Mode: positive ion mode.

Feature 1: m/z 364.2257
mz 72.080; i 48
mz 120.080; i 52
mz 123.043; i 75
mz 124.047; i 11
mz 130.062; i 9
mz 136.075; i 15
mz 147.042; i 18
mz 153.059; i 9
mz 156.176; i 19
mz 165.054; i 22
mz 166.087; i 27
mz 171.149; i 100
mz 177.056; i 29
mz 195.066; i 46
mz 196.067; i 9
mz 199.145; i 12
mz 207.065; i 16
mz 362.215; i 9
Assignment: Fragments with one fitting formula: 156.176 C10H22N+, 72.080 C4H10N+. No confident formula. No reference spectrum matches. Retention 3.6 min.

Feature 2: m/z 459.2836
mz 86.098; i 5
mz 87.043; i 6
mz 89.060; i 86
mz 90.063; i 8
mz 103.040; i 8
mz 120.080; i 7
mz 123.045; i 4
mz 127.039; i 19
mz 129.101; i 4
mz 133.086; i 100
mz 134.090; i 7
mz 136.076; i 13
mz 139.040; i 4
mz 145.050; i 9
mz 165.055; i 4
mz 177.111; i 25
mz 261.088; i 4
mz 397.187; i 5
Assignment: [M+H]+ of C20H42O11, probably decaethylene glycol, OCCOCCOCCOCCOCCOCCOCCOCCOCCOCCO. Estimated probability 0.81. Retention 3.6 min.
Chance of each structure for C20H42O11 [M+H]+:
decaethylene glycol, OCCOCCOCCOCCOCCOCCOCCOCCOCCOCCO 0.81
none of these 0.19
Peak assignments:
87.043 = C4H7O2+
89.060 = C4H9O2+
103.040 = C4H7O3+
123.045 = C7H7O2+
127.039 = C6H7O3+
133.086 = C6H13O3+
139.040 = C7H7O3+
145.050 = C6H9O4+
165.055 = C9H9O3+
177.111 = C8H17O4+

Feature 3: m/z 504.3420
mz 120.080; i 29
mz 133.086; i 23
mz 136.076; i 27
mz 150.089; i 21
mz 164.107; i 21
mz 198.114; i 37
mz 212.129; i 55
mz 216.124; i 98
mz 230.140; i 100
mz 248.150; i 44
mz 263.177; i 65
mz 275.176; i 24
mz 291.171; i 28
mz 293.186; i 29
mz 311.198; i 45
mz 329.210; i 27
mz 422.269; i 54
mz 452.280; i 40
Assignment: Best ion formula, uncertain: C22H50NO11+. A better scan would help confirm this. Estimated probability 0.87. Retention 3.6 min.
Peak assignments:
133.086 = C6H13O3+
150.089 = C9H12NO+
164.107 = C10H14NO+
198.114 = C10H16NO3+
212.129 = C11H18NO3+
216.124 = C10H18NO4+
230.140 = C11H20NO4+
248.150 = C11H22NO5+
263.177 = C20H23+
275.176 = C21H23+
422.269 = C20H40NO8+ (loss of C2H10O3)
452.280 = C21H42NO9+ (loss of CH8O2)

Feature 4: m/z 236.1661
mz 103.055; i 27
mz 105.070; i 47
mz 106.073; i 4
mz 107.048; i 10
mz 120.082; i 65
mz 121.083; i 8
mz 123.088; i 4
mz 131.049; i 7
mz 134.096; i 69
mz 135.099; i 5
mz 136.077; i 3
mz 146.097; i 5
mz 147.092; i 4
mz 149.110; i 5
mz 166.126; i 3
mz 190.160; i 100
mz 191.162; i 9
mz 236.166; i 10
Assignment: Tentatively 2-(pentylamino)-3-phenylpropanoic acid, CCCCCNC(Cc1ccccc1)C(=O)O or a related isomer (C14H21NO2, [M+H]+). Likely class: Carboxylic acids and derivatives. Estimated probability 0.51. Retention 3.8 min.
Chance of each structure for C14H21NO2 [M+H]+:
2-(pentylamino)-3-phenylpropanoic acid, CCCCCNC(Cc1ccccc1)C(=O)O 0.39
2-(3-methylbutylamino)-3-phenylpropanoic acid, CC(C)CCNC(Cc1ccccc1)C(=O)O 0.16
none of these 0.45
Peak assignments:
103.055 = C8H7+ (loss of C6H15NO2)
105.070 = C8H9+ (loss of C6H13NO2)
107.048 = C7H7O+ (loss of C7H15NO)
120.082 = C8H10N+ (loss of C6H12O2)
134.096 = C9H12N+ (loss of C5H10O2)
146.097 = C10H12N+ (loss of C4H10O2)
190.160 = C13H20N+ (loss of CH2O2)
236.166 = precursor

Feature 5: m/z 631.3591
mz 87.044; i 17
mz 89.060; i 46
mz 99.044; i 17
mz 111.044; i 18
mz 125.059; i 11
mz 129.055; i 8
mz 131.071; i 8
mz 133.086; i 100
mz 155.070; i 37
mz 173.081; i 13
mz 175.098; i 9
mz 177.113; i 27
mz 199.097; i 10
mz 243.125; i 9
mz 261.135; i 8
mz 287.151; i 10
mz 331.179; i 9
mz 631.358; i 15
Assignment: C28H55O15+; most likely C28H54O15 as [M+H]+. No structure assigned. Estimated probability 0.75. Retention 3.9 min.
Chance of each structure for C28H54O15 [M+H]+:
OCCOCCOCCOCCOCCOCCOC1COC2C(OCCOCCOCCOCCOCCO)COC12 (in silico) 0.05
O=C(O)CCCCC(=O)OCCOCCOCCOCCOCCOCCOCCOCCOCCOCCOCCO 0.04
O=C(CCCCC(=O)OCCOCCOCCOCCOCCOCCO)OCCOCCOCCOCCOCCO (in silico) 0.03
none of these 0.88
Peak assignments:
87.044 = C4H7O2+
89.060 = C4H9O2+
99.044 = C5H7O2+
111.044 = C6H7O2+
125.059 = C7H9O2+
129.055 = C6H9O3+
131.071 = C6H11O3+
133.086 = C6H13O3+
155.070 = C8H11O3+
173.081 = C8H13O4+
177.113 = C8H17O4+
199.097 = C10H15O4+

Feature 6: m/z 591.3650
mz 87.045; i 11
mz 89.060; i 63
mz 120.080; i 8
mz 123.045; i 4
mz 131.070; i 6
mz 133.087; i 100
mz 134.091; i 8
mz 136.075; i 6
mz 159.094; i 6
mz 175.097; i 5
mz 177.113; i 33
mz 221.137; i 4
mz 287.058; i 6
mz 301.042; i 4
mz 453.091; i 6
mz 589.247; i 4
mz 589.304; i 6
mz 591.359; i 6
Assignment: Best ion formula, uncertain: C26H55O14+. This ion alone may not settle the call. Estimated probability 0.84. Retention 3.9 min.
Peak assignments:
87.045 = C4H7O2+
89.060 = C4H9O2+
131.070 = C6H11O3+
175.097 = C8H15O4+
177.113 = C8H17O4+
221.137 = C10H21O5+
287.058 = C8H15O11+
591.359 = precursor

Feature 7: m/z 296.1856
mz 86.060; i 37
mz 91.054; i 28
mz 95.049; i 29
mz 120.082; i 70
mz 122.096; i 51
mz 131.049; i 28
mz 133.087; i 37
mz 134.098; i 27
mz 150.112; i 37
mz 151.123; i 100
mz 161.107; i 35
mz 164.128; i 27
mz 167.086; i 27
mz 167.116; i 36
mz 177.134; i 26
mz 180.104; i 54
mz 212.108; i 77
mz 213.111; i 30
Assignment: Fragments with one fitting formula: 151.123 C9H15N2+, 86.060 C4H8NO+. No confident formula. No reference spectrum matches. Retention 3.9 min.

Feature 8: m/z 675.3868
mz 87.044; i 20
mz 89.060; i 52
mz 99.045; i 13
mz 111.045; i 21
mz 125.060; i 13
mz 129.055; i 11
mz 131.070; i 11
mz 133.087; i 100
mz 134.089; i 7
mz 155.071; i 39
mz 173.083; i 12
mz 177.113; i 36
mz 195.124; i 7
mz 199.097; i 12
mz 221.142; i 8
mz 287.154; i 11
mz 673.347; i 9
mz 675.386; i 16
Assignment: Fragments with one fitting formula: 89.060 C4H9O2+, 87.044 C4H7O2+. No confident formula. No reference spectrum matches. Retention 3.9 min.

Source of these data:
Source given for the study: food metagenome
Acquired on: maXis
Study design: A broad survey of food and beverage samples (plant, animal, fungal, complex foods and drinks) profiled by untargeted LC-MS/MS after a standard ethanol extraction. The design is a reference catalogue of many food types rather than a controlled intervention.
Run details: food category: food_source_plant; method: C18 reverse phase UHPLC, ESI positive, Bruker maXis impact HD; material: Chocolate_syrup_thin_type; setting: solid material, frozen; extract: ethanol-water (19:1)
Title: GFOP - Food - Beverage - Data set 1
